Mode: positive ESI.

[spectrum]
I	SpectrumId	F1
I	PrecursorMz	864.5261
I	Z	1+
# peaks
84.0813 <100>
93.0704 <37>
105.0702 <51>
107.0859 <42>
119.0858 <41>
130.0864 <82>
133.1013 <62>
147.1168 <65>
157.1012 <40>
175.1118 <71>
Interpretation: Ion formula probably C50H74NO11+. Estimated probability 0.69. Eluted at 617 s.
Peaks: 175.1118 = C12H15O+; 157.1012 = C12H13+; 147.1168 = C11H15+; 133.1013 = C10H13+; 130.0864 = C6H12NO2+; 119.0858 = C9H11+; 107.0859 = C8H11+; 105.0702 = C8H9+; 93.0704 = C7H9+; 84.0813 = C5H10N+
Candidates for C50H77NO13 [M+H-2H2O]+, with the chance of each: COC1CC(CC(C)C2CC(=O)C(C)C=C(C)C(O)C(OC)C(=O)C(C)CC(C)C=CC=CC=C(C)C(O)CC3CCC(C)C(O)(O3)C(=O)C(=O)N3CCCCC3C(=O)O2)CCC1O (0.17); 41-O-demethylrapamycin, COC1CC2CCC(C)C(O)(O2)C(=O)C(=O)N2CCCCC2C(=O)OC(C(C)CC2CCC(O)C(O)C2)CC(=O)C(C)C=C(C)C(O)C(OC)C(=O)C(C)CC(C)C=CC=CC=C1C (0.03); none of these (0.80)

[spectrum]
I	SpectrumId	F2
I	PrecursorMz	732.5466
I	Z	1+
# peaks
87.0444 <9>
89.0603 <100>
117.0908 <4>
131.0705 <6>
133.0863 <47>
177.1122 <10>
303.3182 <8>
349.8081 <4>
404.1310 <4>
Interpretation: Tentatively CCCCCCCCCCCCOCCOCCOCCOCCOCCOCCOCCOCCOCCOCCOCCOCCO or a related isomer (C36H74O13, [M+NH4]+). Likely class: Organooxygen compounds. Estimated probability 0.52. Eluted at 618 s.
Peaks: 177.1122 = C8H17O4+; 133.0863 = C6H13O3+; 131.0705 = C6H11O3+; 89.0603 = C4H9O2+; 87.0444 = C4H7O2+
Candidates for C36H74O13 [M+NH4]+, with the chance of each: CCCCCCCCCCCCOCCOCCOCCOCCOCCOCCOCCOCCOCCOCCOCCOCCO (0.52); none of these (0.48)

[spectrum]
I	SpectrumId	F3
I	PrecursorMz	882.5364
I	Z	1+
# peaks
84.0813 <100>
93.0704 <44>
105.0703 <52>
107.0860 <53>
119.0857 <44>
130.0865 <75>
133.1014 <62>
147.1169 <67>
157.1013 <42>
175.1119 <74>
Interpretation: Ion formula probably C50H76NO12+. Estimated probability 0.81. Eluted at 619 s.
Peaks: 175.1119 = C12H15O+; 157.1013 = C12H13+; 147.1169 = C11H15+; 133.1014 = C10H13+; 130.0865 = C6H12NO2+; 119.0857 = C9H11+; 107.0860 = C8H11+; 105.0703 = C8H9+; 93.0704 = C7H9+; 84.0813 = C5H10N+
Candidates, with the chance of each: COC1CC(CC(C)C2CC(=O)C(C)=CC(C)C(O)C(OC)C(=O)C(C)CC(C)C=CC=CC=C(C)C(O)CC3CCC(C)C(O)(O3)C(=O)C(=O)N3CCCCC3C(=O)O2)CCC1O as [M+H-H2O]+ (0.18); COC1CC(CC(C)C2CC(=O)C(C)C=C(C)C(O)C(OC)C(=O)C(C)CC(C)C=CC=CC=C(C)C=CC3CCC(C)C(O)(O3)C(=O)C(=O)N3CCCCC3C(=O)O2)CCC1O as [M+H]+ (0.05); 41-O-demethylrapamycin, COC1CC2CCC(C)C(O)(O2)C(=O)C(=O)N2CCCCC2C(=O)OC(C(C)CC2CCC(O)C(O)C2)CC(=O)C(C)C=C(C)C(O)C(OC)C(=O)C(C)CC(C)C=CC=CC=C1C as [M+H-H2O]+ (0.03); none of these (0.74)

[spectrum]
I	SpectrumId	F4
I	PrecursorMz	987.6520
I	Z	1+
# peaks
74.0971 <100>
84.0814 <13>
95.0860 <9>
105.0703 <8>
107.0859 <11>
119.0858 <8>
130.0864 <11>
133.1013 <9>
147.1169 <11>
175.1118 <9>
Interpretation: Tentatively CCOC1CCC(CC(C)C2CC(=O)C(C)C=C(C)C(OCC)C(OC)C(=O)C(C)CC(C)C=CC=CC=C(C)C(OC)CC3CCC(C)C(O)(O3)C(=O)C(=O)N3CCCCC3C(=O)O2)CC1OC or a related isomer (C55H87NO13, [M+NH4]+). Estimated probability 0.52. Eluted at 619 s.
Peaks: 175.1118 = C12H15O+; 147.1169 = C11H15+; 133.1013 = C10H13+; 130.0864 = C6H12NO2+; 119.0858 = C9H11+; 107.0859 = C8H11+; 105.0703 = C8H9+; 95.0860 = C7H11+; 84.0814 = C5H10N+; 74.0971 = C4H12N+
Candidates for C55H87NO13 [M+NH4]+, with the chance of each: CCCCOC1CCC(CC(C)C2CC(=O)C(C)C=C(C)C(O)C(OC)C(=O)C(C)CC(C)C=CC=CC=C(C)C(OC)CC3CCC(C)C(O)(O3)C(=O)C(=O)N3CCCCC3C(=O)O2)CC1OC (0.06); CCOC1CCC(CC(C)C2CC(=O)C(C)C=C(C)C(OCC)C(OC)C(=O)C(C)CC(C)C=CC=CC=C(C)C(OC)CC3CCC(C)C(O)(O3)C(=O)C(=O)N3CCCCC3C(=O)O2)CC1OC (0.06); C=C1C(C)CC(C)C=CC=CC=C(C)C(OC)CC2CCC(C)C(O)(O2)C(=O)C(=O)N2CCCCC2C(=O)OC(C(C)CC2CCC(OCCOC)C(OC)C2)CC(=O)C(C)C=C(C)C(O)C1OC (0.05); CCCOC1CCC(CC(C)C2CC(=O)C(C)C=C(C)C(OC)C(OC)C(=O)C(C)CC(C)C=CC=CC=C(C)C(OC)CC3CCC(C)C(O)(O3)C(=O)C(=O)N3CCCCC3C(=O)O2)CC1OC (0.04); none of these (0.79)

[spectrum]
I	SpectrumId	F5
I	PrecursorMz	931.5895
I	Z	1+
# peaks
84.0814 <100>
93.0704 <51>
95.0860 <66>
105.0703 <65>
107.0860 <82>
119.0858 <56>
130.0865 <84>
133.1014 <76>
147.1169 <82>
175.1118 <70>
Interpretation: [M+NH4]+ of C51H79NO13, probably Rapamycin, COC1CC2CCC(C)C(O)(O2)C(=O)C(=O)N2CCCCC2C(=O)OC(C(C)CC2CCC(O)C(OC)C2)CC(=O)C(C)C=C(C)C(O)C(OC)C(=O)C(C)CC(C)C=CC=CC=C1C. Likely class: Peptidomimetics. Estimated probability 0.78. Eluted at 620 s.
Peaks: 175.1118 = C12H15O+; 147.1169 = C11H15+; 133.1014 = C10H13+; 130.0865 = C6H12NO2+; 119.0858 = C9H11+; 107.0860 = C8H11+; 105.0703 = C8H9+; 95.0860 = C7H11+; 93.0704 = C7H9+; 84.0814 = C5H10N+ tetrahydropyridinium (piperidine type)
Candidates for C51H79NO13 [M+NH4]+, with the chance of each: Rapamycin, COC1CC2CCC(C)C(O)(O2)C(=O)C(=O)N2CCCCC2C(=O)OC(C(C)CC2CCC(O)C(OC)C2)CC(=O)C(C)C=C(C)C(O)C(OC)C(=O)C(C)CC(C)C=CC=CC=C1C (0.78); Seco Rapamycin, COC(CC1CCC(C)C(O)(C(=O)C(=O)N2CCCCC2C(=O)O)O1)C(C)=CC=CC=CC(C)CC(C)C(=O)C(OC)C(O)C(C)=CC(C)C(=O)C=CC(C)CC1CCC(O)C(OC)C1 (0.04); none of these (0.18)

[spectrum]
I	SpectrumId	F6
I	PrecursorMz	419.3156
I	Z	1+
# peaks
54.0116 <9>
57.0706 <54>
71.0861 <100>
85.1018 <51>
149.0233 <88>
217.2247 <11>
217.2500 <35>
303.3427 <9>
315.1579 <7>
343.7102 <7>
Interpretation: C26H43O4+; most likely C26H42O4 as [M+H]+. No structure assigned. Likely class: Benzene and substituted derivatives. Estimated probability 0.95. Eluted at 621 s.
Peaks: 149.0233 = C8H5O3+; 85.1018 = C6H13+; 71.0861 = C5H11+; 57.0706 = C4H9+
Candidates for C26H42O4 [M+H]+, with the chance of each: Diisononyl phthalate, CC(C)CCCCCCOC(=O)c1ccccc1C(=O)OCCCCCCC(C)C (0.30); Bis(3,5,5-trimethylhexyl) phthalate, CC(CCOC(=O)c1ccccc1C(=O)OCCC(C)CC(C)(C)C)CC(C)(C)C (0.05); bis(2,4-dimethylheptyl) benzene-1,2-dicarboxylate, CCCC(C)CC(C)COC(=O)c1ccccc1C(=O)OCC(C)CC(C)CCC (0.03); none of these (0.62)

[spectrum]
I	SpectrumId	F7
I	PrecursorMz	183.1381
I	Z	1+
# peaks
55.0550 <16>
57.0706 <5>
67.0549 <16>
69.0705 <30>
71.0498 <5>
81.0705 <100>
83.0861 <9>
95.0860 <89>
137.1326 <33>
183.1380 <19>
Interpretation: C11H19O2+; most likely C11H18O2 as [M+H]+. No structure assigned. Estimated probability 0.85. Eluted at 623 s.
Peaks: 183.1380 = precursor; 137.1326 = C10H17+ (loss of CH2O2); 95.0860 = C7H11+ (loss of C4H8O2); 83.0861 = C6H11+; 81.0705 = C6H9+; 71.0498 = C4H7O+; 69.0705 = C5H9+; 67.0549 = C5H7+; 57.0706 = C4H9+; 55.0550 = C4H7+

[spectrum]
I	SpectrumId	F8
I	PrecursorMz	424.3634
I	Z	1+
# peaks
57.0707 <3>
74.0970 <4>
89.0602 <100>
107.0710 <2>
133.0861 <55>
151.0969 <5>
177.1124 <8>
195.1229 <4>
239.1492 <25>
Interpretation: Likely Laureth-5, CCCCCCCCCCCCOCCOCCOCCOCCOCCO or a close isomer (C22H46O6, [M+NH4]+). Likely class: Organooxygen compounds. Estimated probability 0.77. Eluted at 626 s.
Peaks: 239.1492 = C10H23O6+; 151.0969 = C6H15O4+
Candidates for C22H46O6 [M+NH4]+, with the chance of each: Laureth-5, CCCCCCCCCCCCOCCOCCOCCOCCOCCO (0.49); CCCCCCCCCCC(C)OCCOCCOCCOCCOCCO (0.17); CCCCCCCCCC(CC)OCCOCCOCCOCCOCCO (0.09); CCCCCCCC(CCCC)OCCOCCOCCOCCOCCO (0.04); none of these (0.21)

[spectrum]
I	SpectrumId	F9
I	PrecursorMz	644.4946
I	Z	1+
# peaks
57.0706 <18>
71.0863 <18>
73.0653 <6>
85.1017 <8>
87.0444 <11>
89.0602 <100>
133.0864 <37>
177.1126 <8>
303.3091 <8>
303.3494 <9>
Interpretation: Tentatively CCCCCCCCCCCCOCCOCCOCCOCCOCCOCCOCCOCCOCCOCCO or a related isomer (C32H66O11, [M+NH4]+). Likely class: Organooxygen compounds. Estimated probability 0.52. Eluted at 626 s.
Peaks: 177.1126 = C8H17O4+; 133.0864 = C6H13O3+; 89.0602 = C4H9O2+; 87.0444 = C4H7O2+; 85.1017 = C6H13+; 73.0653 = C4H9O+; 71.0863 = C5H11+; 57.0706 = C4H9+
Candidates for C32H66O11 [M+NH4]+, with the chance of each: CCCCCCCCCCCCOCCOCCOCCOCCOCCOCCOCCOCCOCCOCCO (0.52); none of these (0.48)

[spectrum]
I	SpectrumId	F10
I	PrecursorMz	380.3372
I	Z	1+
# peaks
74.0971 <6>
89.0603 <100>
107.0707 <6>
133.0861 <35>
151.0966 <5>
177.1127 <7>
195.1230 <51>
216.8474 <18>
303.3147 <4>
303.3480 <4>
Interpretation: Tentatively 3,6,9,12-Tetraoxatetracosan-1-ol, CCCCCCCCCCCCOCCOCCOCCOCCO or a related isomer (C20H42O5, [M+NH4]+). Likely class: Organooxygen compounds. Estimated probability 0.67. Eluted at 627 s.
Peaks: 195.1230 = C8H19O5+; 151.0966 = C6H15O4+; 107.0707 = C4H11O3+
Candidates for C20H42O5 [M+NH4]+, with the chance of each: 3,6,9,12-Tetraoxatetracosan-1-ol, CCCCCCCCCCCCOCCOCCOCCOCCO (0.67); 2-[2-[2-(2-dodecan-2-yloxyethoxy)ethoxy]ethoxy]ethanol, CCCCCCCCCCC(C)OCCOCCOCCOCCO (0.09); 2-[2-[2-(2-dodecan-3-yloxyethoxy)ethoxy]ethoxy]ethanol, CCCCCCCCCC(CC)OCCOCCOCCOCCO (0.06); none of these (0.18)

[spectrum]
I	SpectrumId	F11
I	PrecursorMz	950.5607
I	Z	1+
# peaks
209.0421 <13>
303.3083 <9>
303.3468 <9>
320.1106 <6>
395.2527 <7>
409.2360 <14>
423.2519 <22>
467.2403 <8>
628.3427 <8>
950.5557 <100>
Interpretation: C52H81NNaO13+; most likely C52H81NO13 as [M+Na]+. No structure assigned. This scan alone may not settle the call. Estimated probability 0.93. Eluted at 628 s.
Peaks: 950.5557 = precursor; 628.3427 = C30H53NaO12+•; 467.2403 = C26H36NaO6+; 423.2519 = C25H36NaO4+; 409.2360 = C24H34NaO4+; 320.1106 = C14H19NNaO6+; 209.0421 = C8H10NaO5+
Candidates for C52H81NO13 [M+Na]+, with the chance of each: COC1CC2CCC(C)C(O)(O2)C(=O)C(=O)N2CCCCC2C(=O)OC(C(C)CC2CCC(O)C(OC)C2)CC(=O)C(C)C=C(C)C(O)C(OC)C(=O)C(C)C(C)C(C)C=CC=CC=C1C (0.11); COC1CC2CCC(C)C(O)(O2)C(=O)C(=O)N2CCCCC2C(=O)OC(C(C)CC2CCC(O)C(OC)C2)CC(=O)C(C)=CC(C)C(O)C(OC)C(=O)C(C)CCC(C)C=CC=CC=C1C (0.08); C49-methyl rapamycin, CCOC1CC2CCC(C)C(O)(O2)C(=O)C(=O)N2CCCCC2C(=O)OC(C(C)CC2CCC(O)C(OC)C2)CC(=O)C(C)C=C(C)C(O)C(OC)C(=O)C(C)CC(C)C=CC=CC=C1C (0.07); COC1CC2CCC(C)C(O)(O2)C(=O)C(=O)N2CCCCC2(C)C(=O)OC(C(C)CC2CCC(O)C(OC)C2)CC(=O)C(C)=CC(C)C(O)C(OC)C(=O)C(C)CC(C)C=CC=CC=C1C (0.06); COC1CC2CCC(C)C(O)(O2)C(=O)C(=O)N2CCCCC2(C)C(=O)OC(C(C)CC2CCC(O)C(OC)C2)CC(=O)C(C)C=C(C)C(O)C(OC)C(=O)C(C)CC(C)C=CC=CC=C1C (0.06); none of these (0.62)

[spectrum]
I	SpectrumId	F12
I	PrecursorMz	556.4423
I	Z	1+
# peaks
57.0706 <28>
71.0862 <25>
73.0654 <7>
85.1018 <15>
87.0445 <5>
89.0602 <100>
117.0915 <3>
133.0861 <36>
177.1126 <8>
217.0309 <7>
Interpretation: Likely Octaethylene glycol monododecyl ether, CCCCCCCCCCCCOCCOCCOCCOCCOCCOCCOCCOCCO or a close isomer (C28H58O9, [M+NH4]+). Likely class: Organooxygen compounds. Estimated probability 0.74. Eluted at 628 s.
Peaks: 177.1126 = C8H17O4+; 133.0861 = C6H13O3+; 89.0602 = C4H9O2+; 87.0445 = C4H7O2+; 85.1018 = C6H13+; 73.0654 = C4H9O+; 71.0862 = C5H11+; 57.0706 = C4H9+
Candidates for C28H58O9 [M+NH4]+, with the chance of each: Octaethylene glycol monododecyl ether, CCCCCCCCCCCCOCCOCCOCCOCCOCCOCCOCCOCCO (0.74); none of these (0.26)

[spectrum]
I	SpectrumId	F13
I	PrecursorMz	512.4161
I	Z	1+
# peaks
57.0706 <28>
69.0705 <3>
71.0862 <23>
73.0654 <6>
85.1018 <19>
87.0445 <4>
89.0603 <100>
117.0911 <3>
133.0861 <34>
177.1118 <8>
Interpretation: Tentatively Dodecylheptaglycol, CCCCCCCCCCCCOCCOCCOCCOCCOCCOCCOCCO or a related isomer (C26H54O8, [M+NH4]+). Likely class: Organooxygen compounds. Estimated probability 0.53. Eluted at 628 s.
Peaks: 177.1118 = C8H17O4+; 133.0861 = C6H13O3+; 89.0603 = C4H9O2+; 85.1018 = C6H13+; 73.0654 = C4H9O+; 71.0862 = C5H11+; 57.0706 = C4H9+
Candidates for C26H54O8 [M+NH4]+, with the chance of each: Dodecylheptaglycol, CCCCCCCCCCCCOCCOCCOCCOCCOCCOCCOCCO (0.53); none of these (0.47)

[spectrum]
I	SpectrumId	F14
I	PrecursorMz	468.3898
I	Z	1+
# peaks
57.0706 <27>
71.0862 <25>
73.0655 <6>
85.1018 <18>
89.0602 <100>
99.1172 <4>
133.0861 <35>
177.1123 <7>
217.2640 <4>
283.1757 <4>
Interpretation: Tentatively Hexaethylene glycol monododecyl ether, CCCCCCCCCCCCOCCOCCOCCOCCOCCOCCO or a related isomer (C24H50O7, [M+NH4]+). Likely class: Organooxygen compounds. Estimated probability 0.57. Eluted at 630 s.
Peaks: 85.1018 = C6H13+; 73.0655 = C4H9O+; 71.0862 = C5H11+; 57.0706 = C4H9+
Candidates for C24H50O7 [M+NH4]+, with the chance of each: Hexaethylene glycol monododecyl ether, CCCCCCCCCCCCOCCOCCOCCOCCOCCOCCO (0.57); none of these (0.43)

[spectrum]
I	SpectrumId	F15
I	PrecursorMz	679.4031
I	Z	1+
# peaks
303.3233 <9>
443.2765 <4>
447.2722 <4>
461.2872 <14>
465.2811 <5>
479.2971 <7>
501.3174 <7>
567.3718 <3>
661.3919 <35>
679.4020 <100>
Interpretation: Tentatively 2-Demethylmonensin A, CCC1(C2OC(C3OC(O)(CO)C(C)CC3C)CC2C)CCC(C2(C)CCC3(CC(O)C(C)C(C(C)C(CC(=O)O)OC)O3)O2)O1 or a related isomer (C35H60O11, [M+Na]+). Likely class: Fatty Acyls. Estimated probability 0.51. Eluted at 631 s.
Peaks: 679.4020 = precursor; 661.3919 = C35H58NaO10+ (loss of H2O); 461.2872 = C25H42NaO6+; 447.2722 = C24H40NaO6+; 443.2765 = C25H40NaO5+
Candidates for C35H60O11 [M+Na]+, with the chance of each: CCC1(C2OC(C3OC(O)(CO)C(C)CC3C)CC2C)CCC(C2(C)CCC3(CC(O)C(C)C(C(C)C(O)C(C)C(=O)O)O3)O2)O1 (0.13); 2-Demethylmonensin A, CCC1(C2OC(C3OC(O)(CO)C(C)CC3C)CC2C)CCC(C2(C)CCC3(CC(O)C(C)C(C(C)C(CC(=O)O)OC)O3)O2)O1 (0.10); Monensin B, COC(C(C)C(=O)O)C(C)C1OC2(CCC(C)(C3CCC(C)(C4OC(C5OC(O)(CO)C(C)CC5C)CC4C)O3)O2)CC(O)C1C (0.09); none of these (0.68)

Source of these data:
Instrument: Q Exactive HF
Preparation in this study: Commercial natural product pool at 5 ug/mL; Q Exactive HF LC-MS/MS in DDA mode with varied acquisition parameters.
Dose: 5 ug/mL
Method: DDA, dynamic exclusion on
Material: commercial natural products pool
Data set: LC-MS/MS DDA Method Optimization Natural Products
Keywords: Natural compounds, Parameters, DDA
